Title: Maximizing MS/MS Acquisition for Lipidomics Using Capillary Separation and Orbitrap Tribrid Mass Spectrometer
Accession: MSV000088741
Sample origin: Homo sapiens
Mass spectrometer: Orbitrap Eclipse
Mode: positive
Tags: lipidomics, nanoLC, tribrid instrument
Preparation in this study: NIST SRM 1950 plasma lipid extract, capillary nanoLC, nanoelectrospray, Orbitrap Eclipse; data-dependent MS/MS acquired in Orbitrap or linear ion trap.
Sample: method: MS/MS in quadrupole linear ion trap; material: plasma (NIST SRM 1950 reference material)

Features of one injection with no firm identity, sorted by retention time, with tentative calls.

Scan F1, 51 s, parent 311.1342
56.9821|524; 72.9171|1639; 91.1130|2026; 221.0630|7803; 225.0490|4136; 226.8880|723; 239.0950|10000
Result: Reads as siloxane background ion. This scan alone may not settle the call.

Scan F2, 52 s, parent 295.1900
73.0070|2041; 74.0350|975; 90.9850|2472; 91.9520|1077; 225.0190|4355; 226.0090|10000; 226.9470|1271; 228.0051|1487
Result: Reads as siloxane background ion. This scan alone may not settle the call.

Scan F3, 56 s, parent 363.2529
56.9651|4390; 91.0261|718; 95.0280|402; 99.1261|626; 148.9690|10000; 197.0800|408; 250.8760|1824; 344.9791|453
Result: Ion formula probably C22H35O4+. Some main peaks are unassigned, so the spectrum may be mixed.

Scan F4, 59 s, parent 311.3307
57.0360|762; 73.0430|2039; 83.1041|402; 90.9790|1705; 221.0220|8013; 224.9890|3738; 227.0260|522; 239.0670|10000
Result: Reads as siloxane background ion. This scan alone may not settle the call.

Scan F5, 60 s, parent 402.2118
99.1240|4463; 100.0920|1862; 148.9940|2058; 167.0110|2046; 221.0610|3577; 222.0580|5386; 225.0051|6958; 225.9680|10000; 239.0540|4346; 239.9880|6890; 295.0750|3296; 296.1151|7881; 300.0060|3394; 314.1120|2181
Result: Reads as siloxane background ion. This scan alone may not settle the call.

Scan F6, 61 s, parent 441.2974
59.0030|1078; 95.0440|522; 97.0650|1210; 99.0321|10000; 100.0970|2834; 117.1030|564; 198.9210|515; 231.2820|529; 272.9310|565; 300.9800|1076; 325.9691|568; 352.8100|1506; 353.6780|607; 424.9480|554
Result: Ion formula probably C26H42NaO4+. This scan alone may not settle the call. Some main peaks are unassigned, so the spectrum may be mixed.

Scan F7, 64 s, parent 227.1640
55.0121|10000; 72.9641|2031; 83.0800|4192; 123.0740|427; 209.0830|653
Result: Ion formula C13H23O3+; adduct and structure open. This scan alone may not settle the call. Some main peaks are unassigned, so the spectrum may be mixed.

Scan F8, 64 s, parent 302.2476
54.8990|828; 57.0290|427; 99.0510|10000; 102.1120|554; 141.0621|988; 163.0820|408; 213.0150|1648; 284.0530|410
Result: Ion formula probably C20H32NO+. Some main peaks are unassigned, so the spectrum may be mixed.

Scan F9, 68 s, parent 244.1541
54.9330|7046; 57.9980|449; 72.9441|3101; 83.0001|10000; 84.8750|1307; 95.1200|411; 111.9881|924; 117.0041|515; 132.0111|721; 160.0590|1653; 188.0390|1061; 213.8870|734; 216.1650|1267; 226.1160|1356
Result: Ion formula probably C12H22NO4+. This scan alone may not settle the call. Some main peaks are unassigned, so the spectrum may be mixed.

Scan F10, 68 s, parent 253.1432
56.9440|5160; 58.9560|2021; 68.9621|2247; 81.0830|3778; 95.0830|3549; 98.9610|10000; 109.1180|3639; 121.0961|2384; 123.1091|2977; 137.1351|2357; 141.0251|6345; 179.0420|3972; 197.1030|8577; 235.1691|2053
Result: Ion formula probably C14H21O4+. This ion alone may not settle the call. Some main peaks are unassigned, so the spectrum may be mixed.

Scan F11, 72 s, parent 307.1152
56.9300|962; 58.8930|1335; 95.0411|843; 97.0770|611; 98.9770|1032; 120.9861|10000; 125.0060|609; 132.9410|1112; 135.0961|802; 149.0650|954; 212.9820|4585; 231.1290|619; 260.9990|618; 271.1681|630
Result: Ion formula probably C14H20NaO6+. This ion alone may not settle the call. Some main peaks are unassigned, so the spectrum may be mixed.

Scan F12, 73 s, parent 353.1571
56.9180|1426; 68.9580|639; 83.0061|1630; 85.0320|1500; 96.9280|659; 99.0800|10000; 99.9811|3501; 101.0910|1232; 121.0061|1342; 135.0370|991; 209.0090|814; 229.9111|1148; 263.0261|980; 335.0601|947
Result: Ion formula probably C16H26NaO7+.

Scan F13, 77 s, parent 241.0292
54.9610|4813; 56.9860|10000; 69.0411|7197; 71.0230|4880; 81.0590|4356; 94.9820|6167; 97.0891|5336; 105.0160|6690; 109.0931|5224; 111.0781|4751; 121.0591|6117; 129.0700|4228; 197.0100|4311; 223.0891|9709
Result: Ion formula probably C12H10NaO2S+. This ion alone may not settle the call. Some main peaks are unassigned, so the spectrum may be mixed.

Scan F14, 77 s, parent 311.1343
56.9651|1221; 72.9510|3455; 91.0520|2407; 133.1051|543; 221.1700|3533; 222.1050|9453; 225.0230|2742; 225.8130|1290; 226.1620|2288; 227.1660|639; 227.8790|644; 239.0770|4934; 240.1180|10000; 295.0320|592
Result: Reads as siloxane background ion. This scan alone may not settle the call.

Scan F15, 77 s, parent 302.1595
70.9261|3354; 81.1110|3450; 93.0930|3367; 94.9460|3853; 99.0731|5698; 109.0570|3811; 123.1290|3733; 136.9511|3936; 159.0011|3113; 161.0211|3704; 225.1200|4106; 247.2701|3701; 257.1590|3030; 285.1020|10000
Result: Ion formula C14H24NO6+; adduct and structure open. This scan alone may not settle the call. Some main peaks are unassigned, so the spectrum may be mixed.

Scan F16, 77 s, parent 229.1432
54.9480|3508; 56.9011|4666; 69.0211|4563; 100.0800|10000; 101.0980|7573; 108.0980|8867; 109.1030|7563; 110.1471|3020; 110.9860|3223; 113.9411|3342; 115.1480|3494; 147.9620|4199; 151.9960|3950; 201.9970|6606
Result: Ion formula probably C12H21O4+. This ion alone may not settle the call. Some main peaks are unassigned, so the spectrum may be mixed.

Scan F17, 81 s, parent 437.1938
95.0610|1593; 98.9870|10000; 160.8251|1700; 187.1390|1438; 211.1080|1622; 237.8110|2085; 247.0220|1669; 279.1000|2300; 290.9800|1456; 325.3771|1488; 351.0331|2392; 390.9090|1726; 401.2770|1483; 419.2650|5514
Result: Ion formula probably C24H30NaO6+.

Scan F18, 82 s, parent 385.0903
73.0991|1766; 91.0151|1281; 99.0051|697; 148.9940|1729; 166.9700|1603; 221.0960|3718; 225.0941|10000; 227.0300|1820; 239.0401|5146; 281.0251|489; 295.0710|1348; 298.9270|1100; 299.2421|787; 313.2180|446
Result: Reads as siloxane background ion. This scan alone may not settle the call.

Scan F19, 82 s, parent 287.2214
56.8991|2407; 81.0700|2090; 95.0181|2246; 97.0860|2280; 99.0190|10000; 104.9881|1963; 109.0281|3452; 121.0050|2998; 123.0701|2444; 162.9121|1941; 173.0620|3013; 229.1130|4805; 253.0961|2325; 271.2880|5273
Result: Ion formula probably C16H31O4+. Some main peaks are unassigned, so the spectrum may be mixed.

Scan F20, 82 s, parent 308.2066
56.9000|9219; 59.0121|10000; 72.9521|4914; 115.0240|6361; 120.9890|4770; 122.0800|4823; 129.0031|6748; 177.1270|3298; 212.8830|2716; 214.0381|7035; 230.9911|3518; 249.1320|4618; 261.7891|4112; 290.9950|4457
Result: Precursor loses C3H9N to 249.1320.

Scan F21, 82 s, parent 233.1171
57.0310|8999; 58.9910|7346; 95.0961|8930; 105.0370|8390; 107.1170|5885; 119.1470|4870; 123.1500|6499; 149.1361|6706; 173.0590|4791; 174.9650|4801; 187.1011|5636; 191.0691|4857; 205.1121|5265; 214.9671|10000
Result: Ion formula probably C14H17O3+. This ion alone may not settle the call. Some main peaks are unassigned, so the spectrum may be mixed.

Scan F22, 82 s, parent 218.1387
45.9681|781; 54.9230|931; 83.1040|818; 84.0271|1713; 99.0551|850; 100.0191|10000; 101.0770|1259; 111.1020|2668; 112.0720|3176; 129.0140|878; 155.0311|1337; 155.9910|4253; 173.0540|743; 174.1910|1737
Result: Ion formula probably C10H20NO4+.

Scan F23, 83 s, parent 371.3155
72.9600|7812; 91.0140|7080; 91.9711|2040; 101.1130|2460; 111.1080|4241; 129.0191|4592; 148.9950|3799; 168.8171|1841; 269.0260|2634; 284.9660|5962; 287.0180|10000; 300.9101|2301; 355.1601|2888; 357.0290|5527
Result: Ion formula probably C22H43O4+. This scan alone may not settle the call. Some main peaks are unassigned, so the spectrum may be mixed.

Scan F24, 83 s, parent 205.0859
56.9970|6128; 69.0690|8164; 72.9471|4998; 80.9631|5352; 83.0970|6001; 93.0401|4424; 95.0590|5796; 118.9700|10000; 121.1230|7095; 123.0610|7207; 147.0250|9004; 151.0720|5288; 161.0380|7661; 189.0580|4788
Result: Ion formula probably C12H13O3+. Some main peaks are unassigned, so the spectrum may be mixed.

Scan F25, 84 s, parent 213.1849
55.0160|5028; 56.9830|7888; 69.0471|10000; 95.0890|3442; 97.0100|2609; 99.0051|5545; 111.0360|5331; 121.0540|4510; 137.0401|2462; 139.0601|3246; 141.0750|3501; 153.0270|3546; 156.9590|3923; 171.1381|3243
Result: Ion formula probably C13H25O2+. Some main peaks are unassigned, so the spectrum may be mixed.

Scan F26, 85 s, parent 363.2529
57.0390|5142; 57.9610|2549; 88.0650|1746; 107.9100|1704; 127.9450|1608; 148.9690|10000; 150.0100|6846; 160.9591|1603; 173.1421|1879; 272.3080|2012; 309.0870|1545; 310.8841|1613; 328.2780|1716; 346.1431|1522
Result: Ion formula probably C22H35O4+. Some main peaks are unassigned, so the spectrum may be mixed.

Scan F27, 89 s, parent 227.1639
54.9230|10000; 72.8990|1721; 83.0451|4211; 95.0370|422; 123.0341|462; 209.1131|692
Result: Ion formula C13H23O3+; adduct and structure open. This scan alone may not settle the call. Some main peaks are unassigned, so the spectrum may be mixed.

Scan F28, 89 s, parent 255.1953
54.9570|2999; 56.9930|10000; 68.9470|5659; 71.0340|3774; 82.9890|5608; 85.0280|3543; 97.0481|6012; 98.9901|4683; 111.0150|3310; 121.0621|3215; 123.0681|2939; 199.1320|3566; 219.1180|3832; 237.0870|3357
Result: Ion formula probably C15H27O3+. Some main peaks are unassigned, so the spectrum may be mixed.

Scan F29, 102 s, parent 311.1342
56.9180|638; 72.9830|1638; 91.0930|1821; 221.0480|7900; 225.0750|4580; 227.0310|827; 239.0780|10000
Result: Reads as siloxane background ion. This scan alone may not settle the call.
